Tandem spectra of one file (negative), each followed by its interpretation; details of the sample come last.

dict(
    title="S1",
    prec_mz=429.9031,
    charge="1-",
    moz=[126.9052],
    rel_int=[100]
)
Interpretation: Likely inorganic or metal-containing ion. RT = 52.6 min Energy setting: 37.

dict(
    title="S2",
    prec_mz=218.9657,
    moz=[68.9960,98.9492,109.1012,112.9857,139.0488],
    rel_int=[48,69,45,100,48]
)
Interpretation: Tentative composition C3H2ClF6O2-. This ion alone may not settle the call. Some main peaks are unassigned, so the spectrum may be mixed. RT = 51.4 min Energy setting: 37.

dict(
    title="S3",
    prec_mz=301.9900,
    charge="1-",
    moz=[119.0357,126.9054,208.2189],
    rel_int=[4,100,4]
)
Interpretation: Likely inorganic or metal-containing ion. RT = 52.1 min Energy setting: 37.

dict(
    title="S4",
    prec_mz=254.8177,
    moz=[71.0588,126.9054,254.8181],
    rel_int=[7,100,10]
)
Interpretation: Likely inorganic or metal-containing ion. RT = 51.6 min Energy setting: 37.

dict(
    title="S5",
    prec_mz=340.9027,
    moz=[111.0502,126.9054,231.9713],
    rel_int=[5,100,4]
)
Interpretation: Likely inorganic or metal-containing ion. RT = 52.0 min Energy setting: 37.

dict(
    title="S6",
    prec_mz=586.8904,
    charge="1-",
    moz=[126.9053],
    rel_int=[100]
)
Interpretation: Likely inorganic or metal-containing ion. RT = 51.4 min Energy setting: 37.

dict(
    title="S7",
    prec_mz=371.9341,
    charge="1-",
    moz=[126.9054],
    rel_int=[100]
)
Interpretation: Likely inorganic or metal-containing ion. RT = 52.5 min Energy setting: 37.

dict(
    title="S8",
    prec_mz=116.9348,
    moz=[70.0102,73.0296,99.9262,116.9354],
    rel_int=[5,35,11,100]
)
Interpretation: Tentative composition C3H2Br-. RT = 52.5 min Energy setting: 37.

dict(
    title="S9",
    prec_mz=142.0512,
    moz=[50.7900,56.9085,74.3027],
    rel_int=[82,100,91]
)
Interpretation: Ion formula C6H8NO3-; adduct and structure open. This ion alone may not settle the call. Some main peaks are unassigned, so the spectrum may be mixed. RT = 52.0 min Energy setting: 37.

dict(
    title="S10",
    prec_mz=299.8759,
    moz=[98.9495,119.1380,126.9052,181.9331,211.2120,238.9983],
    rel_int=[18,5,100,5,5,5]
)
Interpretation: Likely inorganic or metal-containing ion. RT = 51.8 min Energy setting: 37.

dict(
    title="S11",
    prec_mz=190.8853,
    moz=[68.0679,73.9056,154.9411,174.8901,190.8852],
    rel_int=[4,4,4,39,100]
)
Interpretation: Likely inorganic or metal-containing ion. RT = 52.2 min Energy setting: 37.

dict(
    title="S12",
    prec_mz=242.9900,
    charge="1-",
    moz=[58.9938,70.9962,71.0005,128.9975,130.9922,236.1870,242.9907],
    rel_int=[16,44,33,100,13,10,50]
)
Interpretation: Tentative composition C5H2F7O3-. Some main peaks are unassigned, so the spectrum may be mixed. RT = 52.2 min Energy setting: 37.

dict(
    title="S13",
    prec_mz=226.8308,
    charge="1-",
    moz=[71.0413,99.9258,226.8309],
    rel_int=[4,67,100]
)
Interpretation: Likely inorganic or metal-containing ion. RT = 52.3 min Energy setting: 37.

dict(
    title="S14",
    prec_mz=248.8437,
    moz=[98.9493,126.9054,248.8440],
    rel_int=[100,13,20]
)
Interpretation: Likely inorganic or metal-containing ion. RT = 51.9 min Energy setting: 37.

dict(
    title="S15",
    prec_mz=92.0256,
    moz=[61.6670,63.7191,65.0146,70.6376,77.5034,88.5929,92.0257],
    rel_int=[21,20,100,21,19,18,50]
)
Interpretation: Tentative composition C4H2N3-. Possibly formed in the source. RT = 51.6 min Energy setting: 37.
Peak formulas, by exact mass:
  92.0257 C4H2N3- (precursor)
  65.0146 C3HN2- (loss of HCN)

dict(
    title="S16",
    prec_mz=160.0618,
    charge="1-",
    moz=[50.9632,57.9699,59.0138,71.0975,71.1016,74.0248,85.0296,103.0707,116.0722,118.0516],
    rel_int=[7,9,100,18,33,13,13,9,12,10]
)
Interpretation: C6H10NO4-; most likely C6H11NO4 as [M-H]-. No structure assigned. RT = 52.0 min Energy setting: 37.
Possible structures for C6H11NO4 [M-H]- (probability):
  4-[acetyl(hydroxy)amino]butanoic acid, CC(=O)N(O)CCCC(=O)O, p=20%
  3-[(carboxymethyl)amino]butanoic acid, CC(CC(=O)O)NCC(=O)O, p=8%
  O-Acetyl-L-homoserine, CC(=O)OCCC(N)C(=O)O, p=3%
  something else, p=69%
Peak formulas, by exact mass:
  118.0516 C4H8NO3- (loss of C2H2O)
  116.0722 C5H10NO2- (loss of CO2)
  85.0296 C4H5O2- (loss of C2H5NO2)
  74.0248 C2H4NO2- (loss of C4H6O2)
  59.0138 C2H3O2-

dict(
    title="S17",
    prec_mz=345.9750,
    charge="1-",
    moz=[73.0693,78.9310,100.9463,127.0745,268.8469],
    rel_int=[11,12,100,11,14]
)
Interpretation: Likely inorganic or metal-containing ion. RT = 52.8 min Energy setting: 37.

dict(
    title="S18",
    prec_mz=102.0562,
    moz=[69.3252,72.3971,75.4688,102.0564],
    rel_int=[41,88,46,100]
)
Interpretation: Tentative composition C4H8NO2-. Possibly formed in the source. Some main peaks are unassigned, so the spectrum may be mixed. RT = 52.7 min Energy setting: 37.

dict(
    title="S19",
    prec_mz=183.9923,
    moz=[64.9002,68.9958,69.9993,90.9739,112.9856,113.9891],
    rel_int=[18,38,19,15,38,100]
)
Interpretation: Ion formula C3HF6O2-; adduct and structure open. What was isolated is the M+1 isotope of that ion. RT = 51.4 min Energy setting: 37.

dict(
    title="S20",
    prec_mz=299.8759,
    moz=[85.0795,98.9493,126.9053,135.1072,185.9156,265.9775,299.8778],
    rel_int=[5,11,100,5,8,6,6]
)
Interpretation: Likely inorganic or metal-containing ion. RT = 52.5 min Energy setting: 37.

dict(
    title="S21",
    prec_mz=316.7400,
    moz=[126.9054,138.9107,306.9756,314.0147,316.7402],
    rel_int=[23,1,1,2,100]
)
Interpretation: Likely inorganic or metal-containing ion. RT = 51.9 min Energy setting: 37.

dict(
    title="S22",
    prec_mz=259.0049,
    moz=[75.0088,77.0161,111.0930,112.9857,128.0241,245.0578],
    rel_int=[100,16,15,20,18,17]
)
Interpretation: Formula candidates: C6H12O7PS- (score 0.08, explains 60%). RT = 51.9 min Energy setting: 37.

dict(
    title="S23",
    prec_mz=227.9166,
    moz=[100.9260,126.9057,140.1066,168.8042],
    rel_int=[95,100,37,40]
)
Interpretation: Likely inorganic or metal-containing ion. RT = 51.5 min Energy setting: 37.

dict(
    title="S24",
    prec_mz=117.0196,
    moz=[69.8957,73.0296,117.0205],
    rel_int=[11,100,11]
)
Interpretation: [M-H]- of C4H6O4; best candidate, uncertain: Succinic acid, O=C(O)CCC(=O)O. This scan alone may not settle the call. RT = 52.0 min Energy setting: 37.
Possible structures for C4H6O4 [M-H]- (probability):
  Succinic acid, O=C(O)CCC(=O)O, p=69%
  something else, p=31%
Peak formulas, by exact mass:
  117.0205 C4H5O4- (precursor)
  73.0296 C3H5O2- (loss of CO2)

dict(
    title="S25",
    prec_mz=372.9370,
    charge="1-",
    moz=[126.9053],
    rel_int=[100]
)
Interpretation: Likely inorganic or metal-containing ion. RT = 52.1 min Energy setting: 37.

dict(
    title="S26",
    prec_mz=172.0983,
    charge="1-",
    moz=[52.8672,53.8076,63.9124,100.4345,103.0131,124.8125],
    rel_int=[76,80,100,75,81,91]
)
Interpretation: Tentative composition C8H14NO3-. This scan alone may not settle the call. Some main peaks are unassigned, so the spectrum may be mixed. RT = 52.5 min Energy setting: 37.

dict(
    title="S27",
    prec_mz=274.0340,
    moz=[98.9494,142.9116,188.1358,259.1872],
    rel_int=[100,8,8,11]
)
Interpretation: Likely inorganic or metal-containing ion. RT = 52.2 min Energy setting: 37.

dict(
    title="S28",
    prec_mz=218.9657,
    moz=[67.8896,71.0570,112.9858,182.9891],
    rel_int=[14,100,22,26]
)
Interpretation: Tentative composition C3H2ClF6O2-. This ion alone may not settle the call. Some main peaks are unassigned, so the spectrum may be mixed. RT = 52.6 min Energy setting: 37.

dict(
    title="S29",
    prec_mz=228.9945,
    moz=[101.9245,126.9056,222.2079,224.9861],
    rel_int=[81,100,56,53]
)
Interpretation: Likely inorganic or metal-containing ion. RT = 52.5 min Energy setting: 37.

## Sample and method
Organism or sample type: Mus musculus
Mass spectrometer: Thermo Q Exactive Plus Orbitrap
Treatment: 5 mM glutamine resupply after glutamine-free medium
Material: primary hepatocytes
Time: 60 min after glutamine
Genotype: GLS2 knockout
Run details: chromatography: Other; HILICpak VT50 2D column (150 mm x 2.0 mm, 5 µm particle size, Shodex, Japan)
Dataset: GLS2KO vs WT mouse hepatocytes
